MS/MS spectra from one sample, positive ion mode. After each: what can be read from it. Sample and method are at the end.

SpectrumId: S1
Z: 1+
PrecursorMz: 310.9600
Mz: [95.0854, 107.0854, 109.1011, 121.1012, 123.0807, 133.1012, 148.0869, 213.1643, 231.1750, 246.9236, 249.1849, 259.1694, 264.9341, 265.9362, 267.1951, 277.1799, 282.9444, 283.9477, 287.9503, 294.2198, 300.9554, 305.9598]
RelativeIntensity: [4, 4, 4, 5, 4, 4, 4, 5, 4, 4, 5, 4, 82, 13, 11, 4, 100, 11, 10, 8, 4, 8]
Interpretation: Likely inorganic or metal-containing ion. (p = 0.80). Observed at 443 s.

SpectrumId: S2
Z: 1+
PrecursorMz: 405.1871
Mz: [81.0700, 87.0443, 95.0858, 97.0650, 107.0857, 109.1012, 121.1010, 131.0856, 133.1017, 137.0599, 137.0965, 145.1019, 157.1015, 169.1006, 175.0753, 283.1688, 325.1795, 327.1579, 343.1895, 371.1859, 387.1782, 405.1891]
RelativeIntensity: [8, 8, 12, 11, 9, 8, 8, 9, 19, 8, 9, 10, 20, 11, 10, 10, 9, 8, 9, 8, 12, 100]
ion: ["C6H9+", "C4H7O2+", "C7H11+", "C6H9O+", "C8H11+", "C8H13+", "C9H13+", "C10H11+", "C10H13+", "C8H9O2+", "C9H13O+", "C11H13+", "C12H13+", "C13H13+", "C11H11O2+", null, "C19H26NaO3+ (CH4O4 lost)", null, "C19H28NaO4+ (CH2O3 lost)", null, "C20H28NaO6+ (H2O lost)", "C20H30NaO7+ (precursor)"]
Interpretation: Ion formula probably C20H30NaO7+. (p = 0.58). Observed at 434 s.

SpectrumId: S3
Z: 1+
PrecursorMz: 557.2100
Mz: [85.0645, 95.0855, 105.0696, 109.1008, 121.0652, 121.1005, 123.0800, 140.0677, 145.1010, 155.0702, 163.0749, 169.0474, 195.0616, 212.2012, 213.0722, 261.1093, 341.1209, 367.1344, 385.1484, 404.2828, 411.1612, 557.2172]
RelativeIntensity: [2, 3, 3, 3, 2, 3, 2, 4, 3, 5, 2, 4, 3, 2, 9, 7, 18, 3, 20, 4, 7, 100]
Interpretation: Small ions: 145.1010 C11H13+, 109.1008 C8H13+, 105.0696 C8H9+, 95.0855 C7H11+. Observed at 442 s.

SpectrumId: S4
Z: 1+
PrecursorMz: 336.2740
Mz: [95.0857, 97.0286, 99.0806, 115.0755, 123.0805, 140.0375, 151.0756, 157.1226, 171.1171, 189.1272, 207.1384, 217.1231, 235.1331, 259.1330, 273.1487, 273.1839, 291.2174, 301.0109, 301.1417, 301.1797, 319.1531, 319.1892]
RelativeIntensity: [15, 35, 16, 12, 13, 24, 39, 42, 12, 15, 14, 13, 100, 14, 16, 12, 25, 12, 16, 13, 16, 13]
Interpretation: Ion formula probably C17H38NO5+. This spectrum alone may not be enough to confirm it. Much of the strong signal is not assigned to this ion. Observed at 439 s.

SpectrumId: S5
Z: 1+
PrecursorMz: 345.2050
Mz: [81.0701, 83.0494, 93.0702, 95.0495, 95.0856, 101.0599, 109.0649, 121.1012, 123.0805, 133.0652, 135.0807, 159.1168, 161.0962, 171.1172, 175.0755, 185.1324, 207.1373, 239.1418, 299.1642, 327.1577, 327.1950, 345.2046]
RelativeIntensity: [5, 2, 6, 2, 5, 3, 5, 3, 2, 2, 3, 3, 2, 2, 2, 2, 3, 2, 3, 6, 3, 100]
ion: ["C6H9+", "C5H7O+", "C7H9+", "C6H7O+", "C7H11+", "C5H9O2+", "C7H9O+", "C9H13+", "C8H11O+", "C9H9O+", "C9H11O+", "C12H15+", "C11H13O+", "C13H15+", "C11H11O2+", "C14H17+", "C13H19O2+", "C17H19O+", "C19H23O3+ (C2H6O lost)", null, "C21H27O3+ (H2O lost)", "C21H29O4+ (precursor)"]
Interpretation: C21H29O4+; most likely C21H28O4 as [M+H]+. No structure assigned. (p = 0.74). Observed at 434 s.
Chance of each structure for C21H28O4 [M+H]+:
  0.24 21-hydroxypregn-4-ene-3,11,20-trione, CC12CCC(=O)C=C1CCC1C2C(=O)CC2(C)C(C(=O)CO)CCC12
  0.07 CC(=O)C1CCC2C3CCC45OC4C(=O)CCC5(C)C3C(=O)CC12C
  0.05 21-hydroxy-19-oxopregn-4-ene-3,20-dione, CC12CCC3C(CCC4=CC(=O)CCC43C=O)C1CCC2C(=O)CO
  0.64 something else

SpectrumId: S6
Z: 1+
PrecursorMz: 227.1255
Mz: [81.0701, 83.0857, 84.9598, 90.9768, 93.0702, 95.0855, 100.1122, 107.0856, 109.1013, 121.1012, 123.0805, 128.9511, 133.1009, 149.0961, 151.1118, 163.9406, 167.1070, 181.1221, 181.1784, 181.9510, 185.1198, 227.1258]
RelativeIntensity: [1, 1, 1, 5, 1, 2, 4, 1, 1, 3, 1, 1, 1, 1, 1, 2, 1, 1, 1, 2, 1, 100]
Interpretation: Ion formula probably C10H20NaO4+. This spectrum alone may not be enough to confirm it. Observed at 435 s.

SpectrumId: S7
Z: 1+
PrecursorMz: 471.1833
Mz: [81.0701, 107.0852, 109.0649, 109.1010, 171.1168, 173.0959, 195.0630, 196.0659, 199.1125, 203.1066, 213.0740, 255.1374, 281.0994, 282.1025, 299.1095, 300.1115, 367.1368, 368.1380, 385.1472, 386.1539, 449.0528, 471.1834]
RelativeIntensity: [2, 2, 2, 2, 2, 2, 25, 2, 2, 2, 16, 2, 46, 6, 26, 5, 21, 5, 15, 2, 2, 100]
ion: [null, "C8H11+", null, null, "C13H15+", "C12H13O+", "C8H12NaO4+", null, null, null, "C8H14NaO5+", null, "C12H18NaO6+", null, "C12H20NaO7+", null, null, null, null, null, null, "C20H32NaO11+ (precursor)"]
Interpretation: [M+Na]+ of C20H32O11, probably CC(O)CC(=O)OC(C)CC(=O)OC(C)CC(=O)OC(C)CC(=O)OC(C)CC(=O)O. Likely class: Carboxylic acids and derivatives. (p = 0.75). Observed at 436 s.
Chance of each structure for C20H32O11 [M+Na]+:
  0.75 CC(O)CC(=O)OC(C)CC(=O)OC(C)CC(=O)OC(C)CC(=O)OC(C)CC(=O)O
  0.25 something else

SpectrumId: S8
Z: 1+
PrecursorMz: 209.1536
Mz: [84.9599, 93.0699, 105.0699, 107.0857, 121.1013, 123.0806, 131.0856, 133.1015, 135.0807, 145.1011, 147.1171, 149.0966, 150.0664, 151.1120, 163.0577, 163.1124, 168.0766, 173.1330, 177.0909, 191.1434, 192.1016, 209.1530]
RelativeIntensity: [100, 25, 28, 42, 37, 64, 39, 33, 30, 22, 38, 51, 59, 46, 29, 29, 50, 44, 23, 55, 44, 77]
ion: [null, "C7H9+", "C8H9+", "C8H11+", "C9H13+ (C4H8O2 lost)", "C8H11O+ (C5H10O lost)", "C10H11+ (C3H10O2 lost)", "C10H13+ (C3H8O2 lost)", "C9H11O+ (C4H10O lost)", "C11H13+ (C2H8O2 lost)", "C11H15+ (C2H6O2 lost)", "C10H13O+ (C3H8O lost)", null, "C10H15O+ (C3H6O lost)", null, "C11H15O+ (C2H6O lost)", null, "C13H17+ (2 H2O lost)", null, "C13H19O+ (H2O lost)", null, "C13H21O2+ (precursor)"]
Interpretation: C13H21O2+; most likely C13H20O2 as [M+H]+. No structure assigned. (p = 1.00). Observed at 432 s.
Chance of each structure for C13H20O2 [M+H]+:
  0.16 CC(=O)C=CC12OC1(C)CCCC2(C)C
  0.05 CC1=CC(=O)CC(C)(C)C1C=CC(C)O
  0.79 something else

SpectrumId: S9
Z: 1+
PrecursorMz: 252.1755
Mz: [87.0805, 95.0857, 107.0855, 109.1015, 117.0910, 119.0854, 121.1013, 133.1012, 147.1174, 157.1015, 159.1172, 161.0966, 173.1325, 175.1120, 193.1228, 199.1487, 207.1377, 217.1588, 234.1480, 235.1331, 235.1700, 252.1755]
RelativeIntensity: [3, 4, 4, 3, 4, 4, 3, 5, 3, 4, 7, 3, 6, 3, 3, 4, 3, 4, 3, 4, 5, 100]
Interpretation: Small ions: 173.1325 C13H17+, 159.1172 C12H15+, 157.1015 C12H13+, 147.1174 C11H15+, 133.1012 C10H13+, 121.1013 C9H13+, 119.0854 C9H11+, 107.0855 C8H11+, 95.0857 C7H11+. Observed at 439 s.

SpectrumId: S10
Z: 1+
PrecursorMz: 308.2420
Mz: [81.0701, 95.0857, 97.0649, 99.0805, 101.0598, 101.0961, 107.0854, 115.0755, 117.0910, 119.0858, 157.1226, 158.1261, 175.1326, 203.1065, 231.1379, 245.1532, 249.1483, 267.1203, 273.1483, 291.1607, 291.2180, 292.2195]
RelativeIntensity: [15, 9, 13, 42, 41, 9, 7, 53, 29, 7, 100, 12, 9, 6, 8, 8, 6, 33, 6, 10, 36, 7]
ion: ["C6H9+", "C7H11+", "C6H9O+", "C6H11O+", "C5H9O2+", "C6H13O+", "C8H11+", "C6H11O2+", "C6H13O2+", "C9H11+", "C9H17O2+", null, "C9H19O3+", null, null, null, null, null, null, null, "C15H31O5+ (NH3 lost)", null]
Interpretation: C15H34NO5+; most likely C15H30O5 as [M+NH4]+. No structure assigned. (p = 0.84). Observed at 439 s.

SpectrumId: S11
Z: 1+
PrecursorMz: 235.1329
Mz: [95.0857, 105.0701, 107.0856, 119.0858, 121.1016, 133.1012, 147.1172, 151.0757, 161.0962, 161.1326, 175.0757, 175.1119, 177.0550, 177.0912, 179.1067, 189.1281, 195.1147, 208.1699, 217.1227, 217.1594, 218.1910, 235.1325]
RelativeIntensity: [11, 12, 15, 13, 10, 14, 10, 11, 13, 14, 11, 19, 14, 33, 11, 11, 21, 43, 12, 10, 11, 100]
ion: ["C7H11+", "C8H9+", "C8H11+", "C9H11+", "C9H13+", "C10H13+", "C11H15+ (C3H4O3 lost)", "C9H11O2+ (C5H8O lost)", "C11H13O+ (C3H6O2 lost)", "C12H17+ (C2H2O3 lost)", "C11H11O2+ (C3H8O lost)", "C12H15O+ (C2H4O2 lost)", "C10H9O3+ (C4H10 lost)", "C11H13O2+ (C3H6O lost)", "C11H15O2+ (C3H4O lost)", "C13H17O+ (CH2O2 lost)", null, null, "C14H17O2+ (H2O lost)", null, null, "C14H19O3+ (precursor)"]
Interpretation: Ion formula probably C14H19O3+. (p = 0.72). Observed at 431 s.

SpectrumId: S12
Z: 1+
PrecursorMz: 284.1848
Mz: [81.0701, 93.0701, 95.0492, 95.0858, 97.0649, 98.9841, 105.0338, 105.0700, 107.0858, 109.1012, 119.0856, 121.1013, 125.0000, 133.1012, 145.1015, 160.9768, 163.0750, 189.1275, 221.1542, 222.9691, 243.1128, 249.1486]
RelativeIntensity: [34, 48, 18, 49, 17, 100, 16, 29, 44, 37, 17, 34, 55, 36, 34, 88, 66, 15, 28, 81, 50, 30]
ion: ["C6H9+", "C7H9+", "C6H7O+", "C7H11+", "C6H9O+", null, "C7H5O+", "C8H9+", "C8H11+", "C8H13+", "C9H11+", "C9H13+", null, "C10H13+", "C11H13+", null, null, "C13H17O+ (C2H9NO3 lost)", "C14H21O2+ (CH5NO2 lost)", null, null, "C15H21O3+ (H2O + NH3 lost)"]
Interpretation: Ion formula probably C15H26NO4+. (p = 0.52). Observed at 433 s.

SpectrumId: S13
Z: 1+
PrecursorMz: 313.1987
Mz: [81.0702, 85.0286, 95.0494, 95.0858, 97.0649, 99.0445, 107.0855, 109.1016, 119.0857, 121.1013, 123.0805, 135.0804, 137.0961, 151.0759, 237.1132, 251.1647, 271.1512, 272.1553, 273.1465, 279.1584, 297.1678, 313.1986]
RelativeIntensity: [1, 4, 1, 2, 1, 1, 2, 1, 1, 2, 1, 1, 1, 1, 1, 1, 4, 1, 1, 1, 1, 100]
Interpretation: Losses from the precursor: C3H6 to 271.1512. Small ions: 121.1013 C9H13+, 119.0857 C9H11+, 109.1016 C8H13+, 107.0855 C8H11+, 95.0858 C7H11+, 85.0286 C4H5O2+, 81.0702 C6H9+. Observed at 432 s.

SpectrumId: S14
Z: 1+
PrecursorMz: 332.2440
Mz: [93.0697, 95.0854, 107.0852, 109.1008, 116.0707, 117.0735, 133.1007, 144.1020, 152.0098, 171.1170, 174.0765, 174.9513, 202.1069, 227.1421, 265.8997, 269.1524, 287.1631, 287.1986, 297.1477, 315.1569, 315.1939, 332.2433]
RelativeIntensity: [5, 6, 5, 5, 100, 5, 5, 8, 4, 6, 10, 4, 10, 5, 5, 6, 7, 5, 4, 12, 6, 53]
ion: ["C7H9+", "C7H11+", "C8H11+", "C8H13+", "C5H10NO2+", null, "C10H13+", "C7H14NO2+", null, "C13H15+", "C7H12NO4+", null, "C9H16NO4+", null, null, null, null, null, null, null, null, "C17H34NO5+ (precursor)"]
Interpretation: Ion formula probably C17H34NO5+. This ion alone may not settle the call. (p = 0.61). Observed at 440 s.

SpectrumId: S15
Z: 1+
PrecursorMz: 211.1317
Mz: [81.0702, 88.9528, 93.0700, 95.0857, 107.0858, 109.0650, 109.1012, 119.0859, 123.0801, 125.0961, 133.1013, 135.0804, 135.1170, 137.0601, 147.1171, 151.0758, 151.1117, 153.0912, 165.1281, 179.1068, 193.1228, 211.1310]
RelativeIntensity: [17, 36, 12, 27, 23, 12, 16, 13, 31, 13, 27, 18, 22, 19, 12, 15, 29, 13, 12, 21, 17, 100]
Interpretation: Losses from the precursor: CH4O to 179.1068, C2H4O2 to 151.1117, CH2O2 + H2O to 147.1171. Small ions: 165.1281 C11H17O+, 147.1171 C11H15+, 135.1170 C10H15+, 133.1013 C10H13+, 119.0859 C9H11+, 109.1012 C8H13+, 107.0858 C8H11+, 95.0857 C7H11+, 93.0700 C7H9+, 81.0702 C6H9+. Observed at 439 s.

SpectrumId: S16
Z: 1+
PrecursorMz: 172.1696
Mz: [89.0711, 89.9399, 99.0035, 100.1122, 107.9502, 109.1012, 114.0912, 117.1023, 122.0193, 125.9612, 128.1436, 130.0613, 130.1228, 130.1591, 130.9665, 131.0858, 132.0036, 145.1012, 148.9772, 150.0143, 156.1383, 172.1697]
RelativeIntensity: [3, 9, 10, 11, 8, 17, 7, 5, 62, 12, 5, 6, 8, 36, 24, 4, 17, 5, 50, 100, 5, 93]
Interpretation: Ion formula probably C10H22NO+. Much of the strong signal is not assigned to this ion. Observed at 429 s.

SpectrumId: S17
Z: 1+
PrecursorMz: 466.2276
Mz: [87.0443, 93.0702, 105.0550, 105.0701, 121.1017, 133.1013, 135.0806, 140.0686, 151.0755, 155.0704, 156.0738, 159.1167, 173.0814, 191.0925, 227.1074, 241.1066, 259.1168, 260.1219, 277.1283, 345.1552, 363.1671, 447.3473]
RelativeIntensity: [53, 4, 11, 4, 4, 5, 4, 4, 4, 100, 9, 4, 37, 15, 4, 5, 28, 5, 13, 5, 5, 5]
ion: ["C4H7O2+", "C7H9+", "C4H9O3+", null, "C9H13+", "C10H13+", "C9H11O+", null, null, "C8H11O3+", null, null, "C8H13O4+", "C8H15O5+", null, "C12H17O5+", "C12H19O6+", null, "C12H21O7+", "C16H25O8+", "C16H27O9+", null]
Interpretation: [M+NH4]+ of C20H32O11, probably CC(O)CC(=O)OC(C)CC(=O)OC(C)CC(=O)OC(C)CC(=O)OC(C)CC(=O)O. Likely class: Carboxylic acids and derivatives. (p = 0.71). Observed at 436 s.
Chance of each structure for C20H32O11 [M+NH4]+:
  0.71 CC(O)CC(=O)OC(C)CC(=O)OC(C)CC(=O)OC(C)CC(=O)OC(C)CC(=O)O
  0.29 something else

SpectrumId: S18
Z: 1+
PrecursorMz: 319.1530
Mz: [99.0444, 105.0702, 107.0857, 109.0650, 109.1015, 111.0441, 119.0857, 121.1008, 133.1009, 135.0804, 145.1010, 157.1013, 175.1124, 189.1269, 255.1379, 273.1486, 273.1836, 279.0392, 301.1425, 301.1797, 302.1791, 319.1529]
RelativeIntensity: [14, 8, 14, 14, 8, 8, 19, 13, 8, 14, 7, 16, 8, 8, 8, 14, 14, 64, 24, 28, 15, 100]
ion: ["C5H7O2+", "C8H9+", "C8H11+", "C7H9O+", "C8H13+", "C6H7O2+", "C9H11+", "C9H13+", "C10H13+", "C9H11O+", "C11H13+", "C12H13+", "C12H15O+", "C13H17O+", "C17H19O2+ (CH2O2 + H2O lost)", "C17H21O3+ (CH2O2 lost)", null, null, "C18H21O4+ (H2O lost)", null, null, "C18H23O5+ (precursor)"]
Interpretation: Ion formula probably C18H23O5+. (p = 0.78). Observed at 435 s.
Chance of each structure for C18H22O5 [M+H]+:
  0.08 CC1CC(=O)C2CC(=O)C3CC4OC(=O)C(C)C4C3C2(C)C1=O
  0.06 3-hydroxy-5,17-dioxo-4,5-secoestra-2,10-diene-3-oic acid, CC12CCC3C(=CC=C(O)C(=O)O)C(=O)CCC3C1CCC2=O
  0.86 something else

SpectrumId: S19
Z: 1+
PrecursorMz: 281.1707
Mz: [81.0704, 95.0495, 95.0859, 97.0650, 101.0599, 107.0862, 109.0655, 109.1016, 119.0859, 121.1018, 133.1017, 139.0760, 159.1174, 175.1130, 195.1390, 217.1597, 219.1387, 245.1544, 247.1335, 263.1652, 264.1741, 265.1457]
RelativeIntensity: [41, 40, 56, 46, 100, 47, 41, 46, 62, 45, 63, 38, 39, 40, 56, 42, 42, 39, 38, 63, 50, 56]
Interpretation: Small ions: 159.1174 C12H15+, 133.1017 C10H13+, 121.1018 C9H13+, 109.1016 C8H13+, 109.0655 C7H9O+, 107.0862 C8H11+, 95.0859 C7H11+, 81.0704 C6H9+. Observed at 431 s.

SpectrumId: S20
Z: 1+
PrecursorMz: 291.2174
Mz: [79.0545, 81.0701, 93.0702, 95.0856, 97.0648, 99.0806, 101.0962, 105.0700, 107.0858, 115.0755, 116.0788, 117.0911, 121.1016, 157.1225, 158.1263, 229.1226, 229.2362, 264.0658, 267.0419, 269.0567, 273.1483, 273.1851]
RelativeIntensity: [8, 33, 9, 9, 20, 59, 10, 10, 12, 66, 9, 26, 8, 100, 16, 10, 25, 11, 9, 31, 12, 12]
ion: ["C6H7+", "C6H9+", "C7H9+", "C7H11+", "C6H9O+", "C6H11O+", "C6H13O+", "C8H9+", "C8H11+", "C6H11O2+", null, "C6H13O2+", "C9H13+", "C9H17O2+", null, null, null, null, null, null, null, null]
Interpretation: C15H31O5+; most likely C15H30O5 as [M+H]+. No structure assigned. (p = 0.81). Observed at 438 s.

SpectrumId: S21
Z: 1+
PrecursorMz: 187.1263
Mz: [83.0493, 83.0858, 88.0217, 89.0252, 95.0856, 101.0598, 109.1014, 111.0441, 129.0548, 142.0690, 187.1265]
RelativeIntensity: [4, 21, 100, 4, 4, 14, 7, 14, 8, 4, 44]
ion: [null, "C6H11+", "C3H6NS+ (C6H13N lost)", null, null, null, "C8H13+ (CH6N2S lost)", null, null, null, "C9H19N2S+ (precursor)"]
Interpretation: [M+H]+ of C9H18N2S, probably 3-cyclohexyl-1,1-dimethylthiourea, CN(C)C(=S)NC1CCCCC1. A better scan would help confirm this. (p = 0.72). Observed at 437 s.
Chance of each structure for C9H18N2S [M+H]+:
  0.72 3-cyclohexyl-1,1-dimethylthiourea, CN(C)C(=S)NC1CCCCC1
  0.28 something else

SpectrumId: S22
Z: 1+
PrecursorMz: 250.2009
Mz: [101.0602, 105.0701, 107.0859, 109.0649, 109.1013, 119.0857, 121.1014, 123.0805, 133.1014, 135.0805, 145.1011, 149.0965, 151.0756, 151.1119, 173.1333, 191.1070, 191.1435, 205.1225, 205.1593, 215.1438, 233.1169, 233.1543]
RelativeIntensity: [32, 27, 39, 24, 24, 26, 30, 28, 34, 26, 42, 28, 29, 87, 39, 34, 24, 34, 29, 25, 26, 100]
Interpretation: Unassigned. Observed at 433 s.

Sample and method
Source given for the study: environmental samples
MS platform: Q Exactive
Study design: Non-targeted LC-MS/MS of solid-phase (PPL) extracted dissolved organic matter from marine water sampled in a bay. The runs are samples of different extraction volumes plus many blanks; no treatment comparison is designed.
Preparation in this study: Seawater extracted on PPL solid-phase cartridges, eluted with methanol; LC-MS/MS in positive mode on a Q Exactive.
Extract: PPL solid-phase extraction
Material: seawater dissolved organic matter
Method: positive mode
Data set: Marine DOM Hawaii K-Bay Survey
